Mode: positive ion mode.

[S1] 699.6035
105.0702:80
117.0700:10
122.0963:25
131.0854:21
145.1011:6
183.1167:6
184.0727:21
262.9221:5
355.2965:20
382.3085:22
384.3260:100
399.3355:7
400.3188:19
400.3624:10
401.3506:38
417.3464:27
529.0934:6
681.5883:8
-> Ion formula probably C44H79N2O4+. RT 1313 s.
Peak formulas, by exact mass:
355.2965 = C20H39N2O3+
183.1167 = C14H15+
145.1011 = C11H13+
131.0854 = C10H11+
122.0963 = C8H12N+
117.0700 = C9H9+
105.0702 = C8H9+
Structure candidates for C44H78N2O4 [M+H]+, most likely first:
0.15 CCCCCCC(O)CC=CCCCCCCCC(=O)NCc1cccc(CNC(=O)CCCCCCCCCCC(O)CCCCCC)c1 (in silico)
0.85 other

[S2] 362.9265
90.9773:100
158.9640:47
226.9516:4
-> Reads as salt cluster ion (C5H5O10Na6+). RT 1314 s.

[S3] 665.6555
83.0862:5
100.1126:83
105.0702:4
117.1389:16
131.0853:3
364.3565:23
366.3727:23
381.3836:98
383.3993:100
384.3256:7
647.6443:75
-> By mass alone: 117.1389 C6H17N2+, 100.1126 C6H14N+. RT 1315 s.

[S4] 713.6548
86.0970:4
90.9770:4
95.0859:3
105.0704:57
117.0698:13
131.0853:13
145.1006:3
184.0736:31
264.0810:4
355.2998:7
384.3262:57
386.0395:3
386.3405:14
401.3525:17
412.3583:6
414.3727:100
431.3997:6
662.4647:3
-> By mass alone: 117.0698 C9H9+, 105.0704 C8H9+. RT 1317 s.

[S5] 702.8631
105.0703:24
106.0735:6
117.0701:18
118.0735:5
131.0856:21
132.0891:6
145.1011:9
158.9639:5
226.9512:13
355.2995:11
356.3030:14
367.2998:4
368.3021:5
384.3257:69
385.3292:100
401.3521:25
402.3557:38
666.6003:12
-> By mass alone: 131.0856 C10H11+, 117.0701 C9H9+, 105.0703 C8H9+. RT 1317 s.

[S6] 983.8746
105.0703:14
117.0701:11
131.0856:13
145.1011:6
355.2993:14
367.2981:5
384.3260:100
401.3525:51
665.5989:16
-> By mass alone: 131.0856 C10H11+, 117.0701 C9H9+, 105.0703 C8H9+. RT 1318 s.

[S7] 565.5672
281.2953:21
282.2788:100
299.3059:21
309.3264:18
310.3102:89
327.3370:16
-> Ion formula C36H73N2O2+; adduct and structure open. RT 1319 s.

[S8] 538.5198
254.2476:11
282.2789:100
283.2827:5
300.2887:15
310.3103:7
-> Ion formula C34H68NO3+; adduct and structure open. RT 1320 s.

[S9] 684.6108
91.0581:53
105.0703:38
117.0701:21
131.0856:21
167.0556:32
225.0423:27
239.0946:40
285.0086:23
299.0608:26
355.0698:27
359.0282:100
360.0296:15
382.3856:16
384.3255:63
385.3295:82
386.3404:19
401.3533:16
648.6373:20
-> Losses from the precursor: HCl to 648.6373. By mass alone: 131.0856 C10H11+, 117.0701 C9H9+, 105.0703 C8H9+. RT 1321 s.

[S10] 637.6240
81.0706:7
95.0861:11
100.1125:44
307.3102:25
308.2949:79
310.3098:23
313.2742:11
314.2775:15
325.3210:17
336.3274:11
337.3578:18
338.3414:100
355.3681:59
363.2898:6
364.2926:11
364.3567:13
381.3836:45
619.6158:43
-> Likely formula C40H80N2O3 ([M+H]+, ion C40H81N2O3+). RT 1322 s.

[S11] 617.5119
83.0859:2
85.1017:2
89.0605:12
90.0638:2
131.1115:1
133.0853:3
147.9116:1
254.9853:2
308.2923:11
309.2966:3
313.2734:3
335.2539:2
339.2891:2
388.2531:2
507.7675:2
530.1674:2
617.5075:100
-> By mass alone: 89.0605 C4H9O2+, 85.1017 C6H13+, 83.0859 C6H11+. Often a marker: 89.0605 (polyethylene glycol unit); isomers are possible. RT 1324 s.

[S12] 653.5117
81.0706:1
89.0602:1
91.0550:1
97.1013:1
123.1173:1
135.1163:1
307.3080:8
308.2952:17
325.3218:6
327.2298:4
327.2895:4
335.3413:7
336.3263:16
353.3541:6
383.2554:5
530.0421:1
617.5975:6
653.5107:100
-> Ion formula probably C40H70NaO5+. RT 1325 s.

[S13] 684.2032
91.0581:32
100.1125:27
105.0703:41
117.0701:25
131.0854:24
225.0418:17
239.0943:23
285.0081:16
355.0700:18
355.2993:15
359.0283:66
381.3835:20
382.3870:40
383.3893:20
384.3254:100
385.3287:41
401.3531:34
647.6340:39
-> By mass alone: 117.0701 C9H9+, 105.0703 C8H9+, 100.1125 C6H14N+. RT 1326 s.

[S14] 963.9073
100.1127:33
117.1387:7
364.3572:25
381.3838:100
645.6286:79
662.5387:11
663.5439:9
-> By mass alone: 117.1387 C6H17N2+, 100.1127 C6H14N+. RT 1328 s.

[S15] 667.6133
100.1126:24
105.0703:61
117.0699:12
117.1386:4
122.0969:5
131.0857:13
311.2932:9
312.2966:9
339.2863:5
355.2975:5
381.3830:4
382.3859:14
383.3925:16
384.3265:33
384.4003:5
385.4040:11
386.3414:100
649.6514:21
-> By mass alone: 131.0857 C10H11+, 117.0699 C9H9+, 105.0703 C8H9+, 100.1126 C6H14N+. RT 1328 s.

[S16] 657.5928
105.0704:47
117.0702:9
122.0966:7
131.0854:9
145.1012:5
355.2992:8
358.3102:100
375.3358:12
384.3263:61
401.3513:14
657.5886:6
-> Ion formula probably C42H77N2O3+. RT 1331 s.

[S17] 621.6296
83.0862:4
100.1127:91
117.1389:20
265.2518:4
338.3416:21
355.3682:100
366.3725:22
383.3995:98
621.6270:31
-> Likely formula C40H80N2O2 ([M+H]+, ion C40H81N2O2+). RT 1332 s.

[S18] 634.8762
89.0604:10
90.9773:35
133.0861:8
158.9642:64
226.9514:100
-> Likely inorganic or metal-containing ion. RT 1332 s.

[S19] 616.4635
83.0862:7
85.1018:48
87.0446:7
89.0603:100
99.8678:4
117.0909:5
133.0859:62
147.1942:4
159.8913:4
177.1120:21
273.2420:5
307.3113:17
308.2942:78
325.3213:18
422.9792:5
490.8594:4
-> Tentatively CCCCCCCCCCOCCOCCOCCOCCOCCOCCOCCOCCOCCOCCO or a related isomer (C30H62O11, [M+NH4]+). RT 1334 s.
Peak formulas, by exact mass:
177.1120 = C8H17O4+
133.0859 = C6H13O3+
117.0909 = C6H13O2+
89.0603 = C4H9O2+
87.0446 = C4H7O2+
85.1018 = C6H13+
83.0862 = C6H11+
Structure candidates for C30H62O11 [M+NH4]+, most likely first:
0.35 CCCCCCCCCCOCCOCCOCCOCCOCCOCCOCCOCCOCCOCCO
0.65 other

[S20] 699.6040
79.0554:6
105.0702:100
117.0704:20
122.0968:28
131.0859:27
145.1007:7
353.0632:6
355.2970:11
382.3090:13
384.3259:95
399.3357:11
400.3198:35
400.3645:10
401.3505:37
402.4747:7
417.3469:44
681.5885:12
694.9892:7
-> Ion formula probably C44H79N2O4+. RT 1334 s.
Peak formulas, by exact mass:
355.2970 = C20H39N2O3+
131.0859 = C10H11+
122.0968 = C8H12N+
117.0704 = C9H9+
105.0702 = C8H9+
79.0554 = C6H7+
Structure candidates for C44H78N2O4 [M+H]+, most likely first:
0.15 CCCCCCC(O)CC=CCCCCCCCC(=O)NCc1cccc(CNC(=O)CCCCCCCCCCC(O)CCCCCC)c1 (in silico)
0.85 other

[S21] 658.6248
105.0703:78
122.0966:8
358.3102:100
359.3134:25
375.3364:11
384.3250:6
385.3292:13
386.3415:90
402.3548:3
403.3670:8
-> By mass alone: 122.0966 C8H12N+, 105.0703 C8H9+. RT 1335 s.

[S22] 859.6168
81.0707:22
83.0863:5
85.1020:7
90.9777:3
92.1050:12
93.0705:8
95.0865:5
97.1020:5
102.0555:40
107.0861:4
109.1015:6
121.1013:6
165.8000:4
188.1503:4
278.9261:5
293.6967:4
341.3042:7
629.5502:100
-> Tentatively the lipid PS 40:3 (C46H84NO10P, [M+NH4]+). RT 1336 s.
Peak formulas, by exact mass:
629.5502 = C36H73N2O6+
121.1013 = C9H13+
109.1015 = C8H13+
102.0555 = C4H8NO2+
97.1020 = C7H13+
95.0865 = C7H11+
93.0705 = C7H9+
85.1020 = C6H13+
83.0863 = C6H11+
81.0707 = C6H9+

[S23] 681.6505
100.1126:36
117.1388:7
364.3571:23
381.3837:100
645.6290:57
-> Ion formula C42H85N2O4+; adduct and structure open. RT 1336 s.

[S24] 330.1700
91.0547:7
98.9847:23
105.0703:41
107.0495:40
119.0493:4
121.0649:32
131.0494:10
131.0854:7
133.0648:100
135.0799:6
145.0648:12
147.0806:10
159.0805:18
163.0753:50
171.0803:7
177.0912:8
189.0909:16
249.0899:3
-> Tentatively c1cc(OCC2CO2)ccc1Cc1ccc(OCC2CO2)cc1 or a related isomer (C19H20O4, [M+NH4]+). RT 1337 s.
Peak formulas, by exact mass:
189.0909 = C12H13O2+ (loss of C7H11NO2)
177.0912 = C11H13O2+ (loss of C8H11NO2)
171.0803 = C12H11O+ (loss of C7H13NO3)
163.0753 = C10H11O2+ (loss of C9H13NO2)
159.0805 = C11H11O+ (loss of C8H13NO3)
147.0806 = C10H11O+ (loss of C9H13NO3)
145.0648 = C10H9O+ (loss of C9H15NO3)
133.0648 = C9H9O+ (loss of C10H15NO3)
131.0854 = C10H11+ (loss of C9H13NO4)
131.0494 = C9H7O+ (loss of C10H17NO3)
121.0649 = C8H9O+
107.0495 = C7H7O+
105.0703 = C8H9+
91.0547 = C7H7+
Structure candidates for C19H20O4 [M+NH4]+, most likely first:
0.18 c1cc(OCC2CO2)ccc1Cc1ccc(OCC2CO2)cc1
0.12 c1ccc(OCC2CO2)c(Cc2ccccc2OCC2CO2)c1
0.07 c1ccc(OCC2CO2)c(Cc2ccc(OCC3CO3)cc2)c1
0.63 other

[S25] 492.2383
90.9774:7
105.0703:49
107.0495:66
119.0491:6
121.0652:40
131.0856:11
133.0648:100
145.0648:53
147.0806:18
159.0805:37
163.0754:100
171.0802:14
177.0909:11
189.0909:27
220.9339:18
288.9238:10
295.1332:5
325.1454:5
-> Likely formula C29H30O6 ([M+NH4]+, ion C29H34NO6+). RT 1337 s.
Peak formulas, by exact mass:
325.1454 = C20H21O4+ (loss of C9H13NO2)
295.1332 = C19H19O3+ (loss of C10H15NO3)
189.0909 = C12H13O2+
177.0909 = C11H13O2+
171.0802 = C12H11O+
163.0754 = C10H11O2+
159.0805 = C11H11O+
147.0806 = C10H11O+
145.0648 = C10H9O+
133.0648 = C9H9O+
131.0856 = C10H11+
121.0652 = C8H9O+
119.0491 = C8H7O+
107.0495 = C7H7O+
105.0703 = C8H9+
Structure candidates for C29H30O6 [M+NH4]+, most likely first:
0.09 c1ccc(OCC2CO2)c(Cc2cccc(Cc3ccccc3OCC3CO3)c2OCC2CO2)c1
0.06 CC(c1ccc(OCC2CO2)cc1)(c1ccc(OCC2CO2)cc1)c1ccc(OCC2CO2)cc1
0.04 c1cc(OCC2CO2)ccc1Cc1ccc(Cc2ccc(OCC3CO3)cc2)c(OCC2CO2)c1
0.81 other

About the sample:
Source: Homo sapiens
Mass spectrometer: Exactive (Thermo Scientific)
Study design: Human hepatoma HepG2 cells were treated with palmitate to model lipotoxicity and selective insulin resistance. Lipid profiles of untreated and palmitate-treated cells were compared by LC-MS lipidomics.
Sample metadata: material: hepatoma cells; extract: chloroform/methanol; treatment: palmitate; strain: HepG2
Title: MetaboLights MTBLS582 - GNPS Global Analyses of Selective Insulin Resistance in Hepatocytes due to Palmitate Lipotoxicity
